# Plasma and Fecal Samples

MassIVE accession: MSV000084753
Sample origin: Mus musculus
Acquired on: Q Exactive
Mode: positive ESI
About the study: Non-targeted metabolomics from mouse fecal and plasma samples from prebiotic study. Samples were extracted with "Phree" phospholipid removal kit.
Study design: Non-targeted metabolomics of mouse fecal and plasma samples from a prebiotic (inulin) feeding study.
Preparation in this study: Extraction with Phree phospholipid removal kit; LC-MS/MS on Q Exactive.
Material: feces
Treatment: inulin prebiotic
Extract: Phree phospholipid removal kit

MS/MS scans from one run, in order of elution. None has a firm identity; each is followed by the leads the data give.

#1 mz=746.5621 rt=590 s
mz 83.0862 intensity 3
mz 85.1018 intensity 23 C6H13+
mz 87.0446 intensity 13 C4H7O2+
mz 89.0603 intensity 100 C4H9O2+
mz 97.1017 intensity 3
mz 99.1173 intensity 4 C7H15+
mz 111.1172 intensity 3
mz 113.1328 intensity 3
mz 117.0913 intensity 10 C6H13O2+
mz 125.1329 intensity 1
mz 127.1483 intensity 2
mz 131.0704 intensity 4
mz 133.0861 intensity 61 C6H13O3+
mz 135.1016 intensity 1
mz 141.1637 intensity 1
mz 161.1174 intensity 3
mz 175.0965 intensity 2
mz 177.1122 intensity 20 C8H17O4+
mz 183.2108 intensity 6 C13H27+
mz 221.1384 intensity 5 C10H21O5+
mz 265.1648 intensity 2
mz 271.2632 intensity 3
mz 283.1762 intensity 2
mz 309.1914 intensity 1
mz 315.2888 intensity 4
mz 547.3336 intensity 2
mz 729.5363 intensity 4 C37H77O13+ loss of NH3
mz 746.5647 intensity 6 precursor
Assignment: [M+NH4]+ of C37H76O13; a weak lead is CCCCCCCCCCCCCOCCOCCOCCOCCOCCOCCOCCOCCOCCOCCOCCOCCO or something close to it.
Structure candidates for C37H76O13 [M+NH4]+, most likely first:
CCCCCCCCCCCCCOCCOCCOCCOCCOCCOCCOCCOCCOCCOCCOCCOCCO, p=0.37
CC(C)CCCCCCCCCCOCCOCCOCCOCCOCCOCCOCCOCCOCCOCCOCCOCCO, p=0.04
not listed, p=0.59

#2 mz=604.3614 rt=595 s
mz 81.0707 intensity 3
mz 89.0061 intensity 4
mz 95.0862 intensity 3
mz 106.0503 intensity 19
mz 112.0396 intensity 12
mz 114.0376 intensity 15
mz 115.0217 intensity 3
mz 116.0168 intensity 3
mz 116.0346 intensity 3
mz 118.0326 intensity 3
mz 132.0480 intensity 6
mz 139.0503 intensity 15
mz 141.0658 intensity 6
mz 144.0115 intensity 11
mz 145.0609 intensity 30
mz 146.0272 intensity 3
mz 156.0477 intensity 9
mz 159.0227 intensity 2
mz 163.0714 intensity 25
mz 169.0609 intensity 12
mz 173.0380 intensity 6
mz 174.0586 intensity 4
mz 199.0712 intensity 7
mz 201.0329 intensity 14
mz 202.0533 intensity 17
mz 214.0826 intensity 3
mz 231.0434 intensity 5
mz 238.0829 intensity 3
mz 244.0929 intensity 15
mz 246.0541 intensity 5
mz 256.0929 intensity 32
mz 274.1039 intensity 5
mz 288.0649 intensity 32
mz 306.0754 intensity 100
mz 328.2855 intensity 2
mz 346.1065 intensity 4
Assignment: By mass alone: 169.0609 C7H9N2O3+, 145.0609 C5H9N2O3+, 141.0658 C6H9N2O2+, 139.0503 C6H7N2O2+, 112.0396 C5H6NO2+, 106.0503 C3H8NO3+.

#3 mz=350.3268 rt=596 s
mz 83.0863 intensity 1
mz 85.1018 intensity 36 C6H13+
mz 89.0603 intensity 73
mz 97.1018 intensity 1
mz 99.1173 intensity 5 C7H15+
mz 107.0707 intensity 5 C4H11O3+
mz 111.1172 intensity 1
mz 113.1329 intensity 3
mz 127.1484 intensity 2
mz 133.0861 intensity 18
mz 151.0966 intensity 100 C6H15O4+
mz 183.2110 intensity 1
mz 333.3001 intensity 17 C19H41O4+ loss of NH3
Assignment: [M+NH4]+ of C19H40O4; a weak lead is 2-[2-(2-tridecoxyethoxy)ethoxy]ethanol, CCCCCCCCCCCCCOCCOCCOCCO or something close to it. Likely class: Organooxygen compounds.
Structure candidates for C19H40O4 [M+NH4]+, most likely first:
2-[2-(2-tridecoxyethoxy)ethoxy]ethanol, CCCCCCCCCCCCCOCCOCCOCCO, p=0.57
not listed, p=0.43

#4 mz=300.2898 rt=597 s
mz 81.0706 intensity 10 C6H9+
mz 82.0737 intensity 1
mz 83.0862 intensity 8 C6H11+
mz 85.1018 intensity 14 C6H13+
mz 95.0861 intensity 18 C7H11+
mz 96.0886 intensity 1
mz 97.1019 intensity 6 C7H13+
mz 107.0856 intensity 1
mz 109.1016 intensity 10 C8H13+
mz 111.1167 intensity 1
mz 123.1171 intensity 5 C9H15+
mz 137.1322 intensity 2
mz 141.1274 intensity 1
mz 142.1309 intensity 1
mz 239.2370 intensity 4 C16H31O+ loss of C2H7NO
mz 246.2293 intensity 1
mz 282.2562 intensity 1
mz 282.2792 intensity 22 C18H36NO+ loss of H2O
mz 283.2633 intensity 67 C18H35O2+ loss of NH3
mz 300.2899 intensity 100 precursor
Assignment: [M+H]+ of C18H37NO2; probably Palmitoylethanolamide, CCCCCCCCCCCCCCCC(=O)NCCO or a near isomer. Likely class: Organonitrogen compounds.
Structure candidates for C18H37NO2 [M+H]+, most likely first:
Palmitoylethanolamide, CCCCCCCCCCCCCCCC(=O)NCCO, p=0.76
2-aminoethyl hexadecanoate, CCCCCCCCCCCCCCCC(=O)OCCN, p=0.04
not listed, p=0.20

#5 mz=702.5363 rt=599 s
mz 83.0862 intensity 2
mz 85.1018 intensity 18 C6H13+
mz 87.0447 intensity 10 C4H7O2+
mz 89.0603 intensity 100 C4H9O2+
mz 97.1017 intensity 4
mz 99.1173 intensity 2
mz 107.0708 intensity 1
mz 111.1172 intensity 2
mz 113.1328 intensity 2
mz 117.0914 intensity 8 C6H13O2+
mz 125.1327 intensity 1
mz 127.1484 intensity 1
mz 130.0866 intensity 1
mz 131.0705 intensity 4
mz 133.0861 intensity 57 C6H13O3+
mz 135.1017 intensity 1
mz 161.1175 intensity 2
mz 175.0967 intensity 2
mz 177.1123 intensity 20 C8H17O4+
mz 183.2109 intensity 3
mz 221.1383 intensity 4
mz 227.2372 intensity 2
mz 239.1482 intensity 1
mz 265.1646 intensity 1
mz 271.2632 intensity 4 C17H35O2+
mz 283.1754 intensity 2
mz 315.2894 intensity 3
mz 459.2812 intensity 1
mz 503.3061 intensity 2
mz 556.4457 intensity 1
mz 685.5106 intensity 4 C35H73O12+ loss of NH3
mz 702.5449 intensity 7 precursor
Assignment: Ion C35H76NO12+, likely [M+NH4]+ of C35H72O12; structure open.
Structure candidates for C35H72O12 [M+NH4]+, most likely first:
CCCCCCCCCCCCCOCCOCCOCCOCCOCCOCCOCCOCCOCCOCCOCCO, p=0.47
CC(C)CCCCCCCCCCOCCOCCOCCOCCOCCOCCOCCOCCOCCOCCOCCO, p=0.04
not listed, p=0.49

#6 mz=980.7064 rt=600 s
mz 83.0862 intensity 5 C6H11+
mz 85.1018 intensity 100 C6H13+
mz 87.0447 intensity 17 C4H7O2+
mz 89.0603 intensity 70 C4H9O2+
mz 95.0861 intensity 1
mz 97.1018 intensity 2
mz 99.0811 intensity 2
mz 99.1173 intensity 10 C7H15+
mz 101.0963 intensity 4 C6H13O+
mz 111.1175 intensity 1
mz 115.0757 intensity 2
mz 117.0914 intensity 22 C6H13O2+
mz 129.0911 intensity 1
mz 130.0867 intensity 1
mz 131.0705 intensity 6 C6H11O3+
mz 133.0861 intensity 50 C6H13O3+
mz 141.1639 intensity 7 C10H21+
mz 161.1185 intensity 1
mz 175.0967 intensity 4 C8H15O4+
mz 177.1123 intensity 19 C8H17O4+
mz 199.2058 intensity 19 C13H27O+
mz 221.1389 intensity 3
mz 239.1493 intensity 1
mz 240.2336 intensity 1
mz 257.2475 intensity 25 C16H33O2+
mz 283.1763 intensity 2
mz 315.2901 intensity 2
mz 447.3459 intensity 1
mz 591.3621 intensity 5 C26H55O14+
Assignment: Ion C48H102NO18+, likely [M+NH4]+ of C48H98O18; structure open.
Structure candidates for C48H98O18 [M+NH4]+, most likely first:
CCCCCCCCCCOCC(C)OCC(C)OCC(C)OCC(C)OCCOCCOCCOCCOCCOCCOCCOCCOCCOCCOCCOCCOCCO (in silico), p=0.12
not listed, p=0.88

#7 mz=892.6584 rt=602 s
mz 83.0862 intensity 3
mz 85.1018 intensity 100 C6H13+
mz 87.0447 intensity 13 C4H7O2+
mz 89.0603 intensity 57 C4H9O2+
mz 97.1017 intensity 2
mz 99.1174 intensity 10 C7H15+
mz 101.0601 intensity 1
mz 101.0966 intensity 4
mz 103.0757 intensity 1
mz 111.1177 intensity 1
mz 115.0761 intensity 1
mz 117.0914 intensity 22 C6H13O2+
mz 131.0704 intensity 3
mz 133.0861 intensity 41 C6H13O3+
mz 141.1640 intensity 8 C10H21+
mz 175.0969 intensity 3
mz 177.1123 intensity 16 C8H17O4+
mz 199.2058 intensity 19 C13H27O+
mz 221.1384 intensity 2
mz 257.2476 intensity 31 C16H33O2+
mz 265.1672 intensity 1
mz 283.1762 intensity 1
mz 315.2896 intensity 2
mz 503.3072 intensity 6 C22H47O12+
mz 561.3551 intensity 1
mz 892.6701 intensity 9
Assignment: Ion C44H94NO16+, likely [M+NH4]+ of C44H90O16; structure open. Likely class: Organooxygen compounds.
Structure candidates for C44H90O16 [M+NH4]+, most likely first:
CCCCCCCCCCOCC(C)OCC(C)OCC(C)OCC(C)OCCOCCOCCOCCOCCOCCOCCOCCOCCOCCOCCO (in silico), p=0.21
not listed, p=0.79

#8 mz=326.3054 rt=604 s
mz 79.0548 intensity 4 C6H7+
mz 81.0706 intensity 12 C6H9+
mz 83.0862 intensity 14 C6H11+
mz 85.0654 intensity 1
mz 85.1017 intensity 1
mz 93.0704 intensity 5 C7H9+
mz 95.0861 intensity 15 C7H11+
mz 97.0653 intensity 2 C6H9O+
mz 97.1017 intensity 10 C7H13+
mz 98.0607 intensity 1
mz 99.0444 intensity 1
mz 99.0808 intensity 1
mz 107.0859 intensity 4 C8H11+
mz 109.1016 intensity 7 C8H13+
mz 111.0810 intensity 1
mz 111.1173 intensity 3 C8H15+
mz 113.0965 intensity 1
mz 121.1015 intensity 11 C9H13+
mz 123.1171 intensity 2 C9H15+
mz 125.0965 intensity 1
mz 125.1327 intensity 1
mz 135.1170 intensity 10 C10H15+
mz 137.1326 intensity 1
mz 139.1120 intensity 1
mz 144.1026 intensity 1
mz 149.1326 intensity 4 C11H17+
mz 151.1479 intensity 1
mz 153.1275 intensity 1
mz 163.1485 intensity 1
mz 165.1637 intensity 1
mz 247.2423 intensity 4 C18H31+ loss of C2H9NO2
mz 265.2531 intensity 4 C18H33O+ loss of C2H7NO
mz 308.2614 intensity 1
mz 308.2946 intensity 18 C20H38NO+ loss of H2O
mz 309.2789 intensity 38 C20H37O2+ loss of NH3
mz 326.3055 intensity 100 precursor
Assignment: A weak lead: NAE 18:1, C20H39NO2, [M+H]+.

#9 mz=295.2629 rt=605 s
mz 79.0549 intensity 23 C6H7+
mz 81.0705 intensity 95 C6H9+
mz 83.0862 intensity 86 C6H11+
mz 91.0548 intensity 22 C7H7+
mz 93.0704 intensity 45 C7H9+
mz 95.0861 intensity 92 C7H11+
mz 97.0653 intensity 22 C6H9O+
mz 97.1017 intensity 98 C7H13+
mz 99.0810 intensity 22 C6H11O+
mz 105.0703 intensity 22 C8H9+
mz 107.0860 intensity 42 C8H11+
mz 109.1016 intensity 75 C8H13+
mz 111.0808 intensity 19 C7H11O+
mz 111.1172 intensity 37 C8H15+
mz 119.0859 intensity 33 C9H11+
mz 121.1015 intensity 57 C9H13+
mz 123.1171 intensity 34 C9H15+
mz 125.0964 intensity 20 C8H13O+
mz 133.1014 intensity 41 C10H13+
mz 135.1170 intensity 54 C10H15+
mz 137.0963 intensity 16 C9H13O+
mz 137.1326 intensity 17 C10H17+
mz 139.1118 intensity 15 C9H15O+
mz 147.1170 intensity 40 C11H15+
mz 149.1326 intensity 52 C11H17+
mz 151.1118 intensity 36 C10H15O+
mz 161.1326 intensity 37 C12H17+
mz 163.1481 intensity 37 C12H19+
mz 165.1276 intensity 18 C11H17O+
mz 175.1483 intensity 26
mz 179.1431 intensity 21 C12H19O+
mz 189.1638 intensity 19
mz 245.2264 intensity 100 C18H29+ loss of CH6O2
mz 263.2369 intensity 94 C18H31O+ loss of CH4O
mz 277.2162 intensity 58
mz 295.2628 intensity 14 precursor
Assignment: Ion C19H35O2+, likely [M+H]+ of C19H34O2; structure open. Likely class: Fatty Acyls.

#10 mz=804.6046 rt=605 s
mz 83.0862 intensity 4 C6H11+
mz 85.1018 intensity 100 C6H13+
mz 87.0446 intensity 11 C4H7O2+
mz 89.0603 intensity 53 C4H9O2+
mz 97.1019 intensity 2
mz 99.0810 intensity 1
mz 99.1173 intensity 11 C7H15+
mz 101.0966 intensity 4
mz 103.0756 intensity 2
mz 115.0758 intensity 1
mz 117.0914 intensity 24 C6H13O2+
mz 131.0705 intensity 3
mz 133.0861 intensity 41 C6H13O3+
mz 141.1638 intensity 8 C10H21+
mz 175.0966 intensity 2
mz 177.1123 intensity 14 C8H17O4+
mz 199.2058 intensity 22 C13H27O+
mz 221.1388 intensity 2
mz 257.2476 intensity 30 C16H33O2+
mz 283.1749 intensity 1
mz 315.2890 intensity 2
mz 415.2541 intensity 7 C18H39O10+
mz 473.2962 intensity 2
Assignment: Ion C40H86NO14+, likely [M+NH4]+ of C40H82O14; structure open. Likely class: Organooxygen compounds.
Structure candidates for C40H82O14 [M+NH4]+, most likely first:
CCCCCCCCCCOCC(C)OCC(C)OCC(C)OCC(C)OCCOCCOCCOCCOCCOCCOCCOCCOCCO (in silico), p=0.22
not listed, p=0.78

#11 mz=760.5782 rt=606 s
mz 83.0862 intensity 4
mz 85.1018 intensity 100 C6H13+
mz 87.0447 intensity 7 C4H7O2+
mz 89.0603 intensity 43 C4H9O2+
mz 97.1018 intensity 2
mz 99.0811 intensity 1
mz 99.1173 intensity 10 C7H15+
mz 101.0601 intensity 1
mz 101.0965 intensity 4
mz 103.0757 intensity 1
mz 117.0913 intensity 22 C6H13O2+
mz 124.9375 intensity 1
mz 131.0705 intensity 2
mz 133.0861 intensity 33 C6H13O3+
mz 141.1639 intensity 7 C10H21+
mz 175.0966 intensity 2
mz 177.1123 intensity 12 C8H17O4+
mz 199.2057 intensity 20 C13H27O+
mz 221.1384 intensity 2
mz 257.2475 intensity 33 C16H33O2+
mz 265.1663 intensity 1
mz 283.1745 intensity 1
mz 315.2903 intensity 3
mz 327.2008 intensity 1
mz 371.2274 intensity 10 C16H35O9+
mz 411.2581 intensity 1
mz 429.2696 intensity 3
mz 448.2204 intensity 2
mz 487.3107 intensity 1
mz 760.5701 intensity 8
Assignment: Ion C38H82NO13+, likely [M+NH4]+ of C38H78O13; structure open.
Structure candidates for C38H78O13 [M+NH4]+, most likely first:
CCCCCCCCCCOCC(C)OCC(C)OCC(C)OCC(C)OCCOCCOCCOCCOCCOCCOCCOCCO (in silico), p=0.19
not listed, p=0.81

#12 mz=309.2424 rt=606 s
mz 79.0549 intensity 19 C6H7+
mz 81.0341 intensity 13 C5H5O+
mz 81.0705 intensity 27 C6H9+
mz 83.0498 intensity 8 C5H7O+
mz 83.0862 intensity 9 C6H11+
mz 91.0548 intensity 12 C7H7+
mz 93.0704 intensity 29 C7H9+
mz 95.0497 intensity 18 C6H7O+
mz 95.0861 intensity 18 C7H11+
mz 97.1017 intensity 10 C7H13+
mz 99.0809 intensity 28 C6H11O+
mz 105.0703 intensity 13 C8H9+
mz 107.0860 intensity 23 C8H11+
mz 109.1016 intensity 16 C8H13+
mz 119.0858 intensity 11 C9H11+
mz 121.1014 intensity 16 C9H13+
mz 123.1171 intensity 6 C9H15+
mz 125.0963 intensity 12 C8H13O+
mz 133.1013 intensity 16 C10H13+
mz 135.1169 intensity 14 C10H15+
mz 137.0962 intensity 6 C9H13O+
mz 147.1169 intensity 16 C11H15+
mz 149.1326 intensity 11 C11H17+
mz 151.1119 intensity 50 C10H15O+
mz 161.1326 intensity 18 C12H17+
mz 163.1118 intensity 7 C11H15O+
mz 163.1482 intensity 6 C12H19+
mz 165.1275 intensity 8 C11H17O+
mz 175.1483 intensity 6 C13H19+
mz 179.1431 intensity 17 C12H19O+
mz 185.1326 intensity 6
mz 231.2108 intensity 9 C17H27+ loss of C2H6O3
mz 241.1950 intensity 8 C18H25+ loss of CH8O3
mz 259.2057 intensity 9 C18H27O+ loss of CH6O2
mz 277.2162 intensity 100 C18H29O2+ loss of CH4O
mz 309.2431 intensity 7 precursor
Assignment: Likely the lipid FA 18:3;O methyl ester (C19H32O3, [M+H]+).

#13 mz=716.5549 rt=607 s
mz 81.0704 intensity 1
mz 83.0861 intensity 4
mz 85.1018 intensity 100 C6H13+
mz 87.0446 intensity 6 C4H7O2+
mz 89.0603 intensity 41 C4H9O2+
mz 97.1018 intensity 2
mz 99.0809 intensity 1
mz 99.1173 intensity 11 C7H15+
mz 101.0603 intensity 1
mz 101.0965 intensity 4
mz 103.0760 intensity 2
mz 111.1175 intensity 1
mz 117.0913 intensity 23 C6H13O2+
mz 131.0707 intensity 2
mz 133.0861 intensity 32 C6H13O3+
mz 141.1638 intensity 8 C10H21+
mz 175.0966 intensity 1
mz 177.1122 intensity 10 C8H17O4+
mz 199.2057 intensity 23 C13H27O+
mz 221.1383 intensity 2
mz 257.2475 intensity 34 C16H33O2+
mz 283.1751 intensity 1
mz 306.2790 intensity 80 C20H36NO+
mz 309.1898 intensity 1
mz 315.2889 intensity 3
mz 327.2015 intensity 10 C14H31O8+
mz 367.2322 intensity 2
mz 385.2433 intensity 3
mz 425.2745 intensity 1
mz 716.5641 intensity 6
Assignment: Best ion formula, uncertain: C36H78NO12+. A better scan would help confirm this.

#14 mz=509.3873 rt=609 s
mz 79.0549 intensity 1
mz 81.0705 intensity 3
mz 83.0862 intensity 2
mz 85.1018 intensity 18 C6H13+
mz 86.1051 intensity 1
mz 87.0448 intensity 2
mz 89.0603 intensity 10
mz 93.0703 intensity 1
mz 95.0860 intensity 3
mz 97.1017 intensity 1
mz 106.0656 intensity 100 C7H8N+
mz 107.0858 intensity 1
mz 109.1016 intensity 1
mz 117.0915 intensity 2
mz 121.1014 intensity 1
mz 123.1170 intensity 1
mz 130.1592 intensity 57 C8H20N+
mz 132.0445 intensity 24 C8H6NO+
mz 133.0862 intensity 5
mz 165.0910 intensity 1
mz 177.1121 intensity 2
mz 199.0952 intensity 1
mz 199.1230 intensity 5 C13H15N2+
mz 225.1024 intensity 6 C14H13N2O+
mz 261.1967 intensity 3
mz 354.2540 intensity 94 C22H32N3O+
mz 380.2332 intensity 29 C23H30N3O2+
Assignment: Tentatively CCCCCCCCNC(=O)Nc1ccc(Cc2ccc(NC(=O)NCCCCCCCC)cc2)cc1 (C31H48N4O2, [M+H]+). Likely class: Benzene and substituted derivatives.
Structure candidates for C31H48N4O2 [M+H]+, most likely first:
CCCCCCCCNC(=O)Nc1ccc(Cc2ccc(NC(=O)NCCCCCCCC)cc2)cc1, p=0.64
CCCCC(CC)CNC(=O)Nc1ccc(Cc2ccc(NC(=O)NCC(CC)CCCC)cc2)cc1, p=0.04
not listed, p=0.32

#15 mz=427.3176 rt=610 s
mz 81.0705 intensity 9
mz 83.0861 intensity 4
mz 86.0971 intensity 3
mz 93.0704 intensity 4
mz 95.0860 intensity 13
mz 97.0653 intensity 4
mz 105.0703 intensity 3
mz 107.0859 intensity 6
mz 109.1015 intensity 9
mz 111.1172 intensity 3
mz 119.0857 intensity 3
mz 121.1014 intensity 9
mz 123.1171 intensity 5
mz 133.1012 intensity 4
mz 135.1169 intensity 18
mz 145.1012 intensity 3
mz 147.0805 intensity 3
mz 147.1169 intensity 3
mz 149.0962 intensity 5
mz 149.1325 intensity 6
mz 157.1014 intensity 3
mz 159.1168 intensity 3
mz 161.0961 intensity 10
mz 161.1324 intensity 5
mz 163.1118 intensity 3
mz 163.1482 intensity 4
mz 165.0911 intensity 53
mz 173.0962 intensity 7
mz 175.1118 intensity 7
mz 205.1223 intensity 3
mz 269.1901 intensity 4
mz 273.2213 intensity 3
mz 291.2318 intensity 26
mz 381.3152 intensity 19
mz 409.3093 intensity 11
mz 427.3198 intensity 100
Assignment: Formula candidates: C26H44NaO3+ (score 0.45, explains 100%). By mass alone: 163.1482 C12H19+, 161.1324 C12H17+, 149.1325 C11H17+, 147.1169 C11H15+, 145.1012 C11H13+, 135.1169 C10H15+, 133.1012 C10H13+, 123.1171 C9H15+, 121.1014 C9H13+, 119.0857 C9H11+, 111.1172 C8H15+, 109.1015 C8H13+, 107.0859 C8H11+, 97.0653 C6H9O+, 95.0860 C7H11+, 93.0704 C7H9+, 86.0971 C5H12N+, 83.0861 C6H11+, 81.0705 C6H9+.

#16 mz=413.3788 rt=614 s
mz 81.0705 intensity 3
mz 83.0861 intensity 3
mz 93.0704 intensity 2
mz 95.0861 intensity 3
mz 97.1016 intensity 2
mz 105.0704 intensity 1
mz 107.0859 intensity 1
mz 109.1015 intensity 3
mz 111.1171 intensity 1
mz 119.0857 intensity 1
mz 121.1014 intensity 3
mz 123.1170 intensity 1
mz 133.1015 intensity 1
mz 135.1169 intensity 2
mz 147.1169 intensity 2
mz 149.0962 intensity 98 C10H13O+
mz 161.0961 intensity 1
mz 161.1326 intensity 2
mz 163.1116 intensity 1
mz 174.1039 intensity 3
mz 175.1118 intensity 12 C12H15O+
mz 175.1475 intensity 1
mz 189.1274 intensity 100 C13H17O+
mz 203.1431 intensity 8 C14H19O+
mz 203.1788 intensity 1
mz 215.1796 intensity 2
mz 217.1591 intensity 1
mz 257.2268 intensity 1
mz 413.3758 intensity 12 precursor
Assignment: [M+H-H2O]+ of C29H50O2; a weak lead is alpha-Tocopherol, Cc1c(C)c2c(c(C)c1O)CCC(C)(CCCC(C)CCCC(C)CCCC(C)C)O2 or something close to it. Likely class: Prenol lipids.
Structure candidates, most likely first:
alpha-Tocopherol, Cc1c(C)c2c(c(C)c1O)CCC(C)(CCCC(C)CCCC(C)CCCC(C)C)O2 as [M+H-H2O]+, p=0.61
2,5,7,8-tetramethyl-2-(4,8,12-trimethyltridecyl)chromene, Cc1cc(C)c2c(c1C)OC(C)(CCCC(C)CCCC(C)CCCC(C)C)C=C2 as [M+H]+ (in silico), p=0.04
2-hexadecyl-2,5,7,8-tetramethyl-3,4-dihydrochromen-6-ol, CCCCCCCCCCCCCCCCC1(C)CCc2c(C)c(O)c(C)c(C)c2O1 as [M+H-H2O]+, p=0.03
Cc1cc(C)c2c(c1C)OC(C)(CCCC(C)CCCC(C)CCCC(C)C)C(O)C2 as [M+H-H2O]+, p=0.03
Cc1c(C)c2c(c(C)c1O)CC(C)(CCCC(C)CCCC(C)CCCC(C)C)OC2 as [M+H-H2O]+, p=0.03
not listed, p=0.26
